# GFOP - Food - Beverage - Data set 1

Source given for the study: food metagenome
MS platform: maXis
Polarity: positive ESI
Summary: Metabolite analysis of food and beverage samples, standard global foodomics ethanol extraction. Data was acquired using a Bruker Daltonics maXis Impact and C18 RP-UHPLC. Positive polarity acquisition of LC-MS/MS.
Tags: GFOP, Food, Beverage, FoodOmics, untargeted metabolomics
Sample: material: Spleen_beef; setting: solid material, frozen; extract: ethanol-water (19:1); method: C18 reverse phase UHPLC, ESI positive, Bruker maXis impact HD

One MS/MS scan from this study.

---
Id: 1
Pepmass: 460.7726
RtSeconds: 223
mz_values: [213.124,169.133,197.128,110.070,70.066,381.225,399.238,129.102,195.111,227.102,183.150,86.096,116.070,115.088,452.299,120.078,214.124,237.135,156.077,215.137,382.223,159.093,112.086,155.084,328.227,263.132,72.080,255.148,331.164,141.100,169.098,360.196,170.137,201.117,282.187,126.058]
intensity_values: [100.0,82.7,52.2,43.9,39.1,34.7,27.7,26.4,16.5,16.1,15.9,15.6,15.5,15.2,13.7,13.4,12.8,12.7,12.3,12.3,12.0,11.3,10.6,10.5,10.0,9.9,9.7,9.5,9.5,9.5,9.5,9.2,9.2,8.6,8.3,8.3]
Small ions: 116.070 C5H10NO2+, 115.088 C5H11N2O+, 86.096 C5H12N+, 72.080 C4H10N+, 70.066 C4H8N+.
